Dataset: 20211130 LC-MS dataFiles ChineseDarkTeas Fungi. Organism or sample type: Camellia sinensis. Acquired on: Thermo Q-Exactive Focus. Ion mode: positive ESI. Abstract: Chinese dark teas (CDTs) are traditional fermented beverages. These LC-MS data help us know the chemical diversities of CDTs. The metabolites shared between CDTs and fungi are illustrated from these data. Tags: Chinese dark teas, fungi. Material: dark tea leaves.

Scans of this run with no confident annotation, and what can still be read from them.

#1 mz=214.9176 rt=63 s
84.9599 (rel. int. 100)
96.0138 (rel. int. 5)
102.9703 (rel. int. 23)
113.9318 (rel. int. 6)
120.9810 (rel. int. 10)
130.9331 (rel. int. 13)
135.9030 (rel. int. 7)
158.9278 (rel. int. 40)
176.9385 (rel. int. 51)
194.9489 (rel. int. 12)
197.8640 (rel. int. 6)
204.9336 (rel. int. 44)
Likely inorganic or metal-containing ion. Estimated probability 0.80.

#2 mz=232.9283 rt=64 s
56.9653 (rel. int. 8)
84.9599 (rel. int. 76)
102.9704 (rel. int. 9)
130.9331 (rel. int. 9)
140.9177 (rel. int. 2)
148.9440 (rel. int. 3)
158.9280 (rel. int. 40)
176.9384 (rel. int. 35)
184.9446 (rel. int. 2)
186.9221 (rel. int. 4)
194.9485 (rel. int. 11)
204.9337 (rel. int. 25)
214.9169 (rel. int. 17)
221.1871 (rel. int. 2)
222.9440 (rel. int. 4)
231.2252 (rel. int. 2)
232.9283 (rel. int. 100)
Likely inorganic or metal-containing ion. Estimated probability 0.80.

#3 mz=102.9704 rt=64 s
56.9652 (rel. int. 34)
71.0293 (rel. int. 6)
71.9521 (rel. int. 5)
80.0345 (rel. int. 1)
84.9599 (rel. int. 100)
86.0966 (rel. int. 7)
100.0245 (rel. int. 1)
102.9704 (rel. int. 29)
Likely inorganic or metal-containing ion. Estimated probability 0.80.

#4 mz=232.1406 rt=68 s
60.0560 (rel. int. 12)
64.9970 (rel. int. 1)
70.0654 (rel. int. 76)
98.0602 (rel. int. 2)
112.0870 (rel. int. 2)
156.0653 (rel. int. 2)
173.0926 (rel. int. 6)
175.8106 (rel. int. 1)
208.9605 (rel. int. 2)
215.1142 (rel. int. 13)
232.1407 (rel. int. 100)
[M+H]+ of C8H17N5O3; a weak lead is Arginylglycine, N=C(N)NCCCC(N)C(=O)NCC(=O)O or something close to it. Likely class: Carboxylic acids and derivatives. Estimated probability 0.63.
Possible structures for C8H17N5O3 [M+H]+ (probability): Arginylglycine, N=C(N)NCCCC(N)C(=O)NCC(=O)O, p=63%; something else, p=37%
Assigned peaks: 232.1407 = precursor; 215.1142 = C8H15N4O3+; 173.0926 = C7H13N2O3+; 70.0654 = C4H8N+

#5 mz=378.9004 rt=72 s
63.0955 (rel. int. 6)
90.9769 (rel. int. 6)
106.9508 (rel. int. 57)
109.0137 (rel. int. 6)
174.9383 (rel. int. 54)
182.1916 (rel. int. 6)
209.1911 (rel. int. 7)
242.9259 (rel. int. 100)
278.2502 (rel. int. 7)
Likely inorganic or metal-containing ion. Estimated probability 0.80.

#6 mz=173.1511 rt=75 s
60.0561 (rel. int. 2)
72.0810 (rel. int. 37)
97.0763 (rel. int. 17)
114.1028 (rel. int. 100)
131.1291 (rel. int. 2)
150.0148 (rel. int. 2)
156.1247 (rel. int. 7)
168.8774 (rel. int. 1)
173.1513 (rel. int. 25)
[M+H]+ of C6H16N6, probably 1,4-diguanidinobutane, NC(N)=NCCCCN=C(N)N. Likely class: Organonitrogen compounds. Estimated probability 0.72.
Possible structures for C6H16N6 [M+H]+ (probability): 1,4-diguanidinobutane, NC(N)=NCCCCN=C(N)N, p=72%; 1-[3-(diaminomethylideneamino)-2-methylpropyl]guanidine, CC(CN=C(N)N)CNC(=N)N, p=4%; something else, p=24%
Assigned peaks: 173.1513 = precursor; 156.1247 = C6H14N5+; 114.1028 = C5H12N3+ from *CCCCN=C(N)N

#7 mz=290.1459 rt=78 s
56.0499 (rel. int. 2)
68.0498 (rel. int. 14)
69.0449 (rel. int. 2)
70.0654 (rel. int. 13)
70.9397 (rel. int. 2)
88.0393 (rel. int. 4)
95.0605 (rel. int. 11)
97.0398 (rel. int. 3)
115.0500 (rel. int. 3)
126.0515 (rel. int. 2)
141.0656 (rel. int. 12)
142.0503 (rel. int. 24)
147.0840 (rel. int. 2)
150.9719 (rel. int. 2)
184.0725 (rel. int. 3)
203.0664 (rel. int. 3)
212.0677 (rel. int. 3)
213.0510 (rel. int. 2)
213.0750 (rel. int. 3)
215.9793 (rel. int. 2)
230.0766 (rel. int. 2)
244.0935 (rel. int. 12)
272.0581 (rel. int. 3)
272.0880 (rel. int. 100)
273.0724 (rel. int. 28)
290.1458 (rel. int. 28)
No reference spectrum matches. No confident formula. Small ions: 95.0605 C5H7N2+, 70.0654 C4H8N+, 68.0498 C4H6N+.

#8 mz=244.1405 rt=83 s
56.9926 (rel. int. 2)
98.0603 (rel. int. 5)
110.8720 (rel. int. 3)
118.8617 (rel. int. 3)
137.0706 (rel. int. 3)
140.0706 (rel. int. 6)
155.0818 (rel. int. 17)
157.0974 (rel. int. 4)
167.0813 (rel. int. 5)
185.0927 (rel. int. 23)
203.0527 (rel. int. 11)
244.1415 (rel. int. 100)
Ion formula probably C9H18N5O3+. Estimated probability 0.59.
Possible structures for C9H17N5O3 [M+H]+ (probability): N=C(N)NCCCC1NC(=O)C(CO)NC1=O (in silico), p=14%; something else, p=86%
Assigned peaks: 244.1415 = precursor; 185.0927 = C8H13N2O3+; 167.0813 = C8H11N2O2+; 157.0974 = C7H13N2O2+; 155.0818 = C7H11N2O2+; 140.0706 = C7H10NO2+; 137.0706 = C7H9N2O+; 98.0603 = C5H8NO+
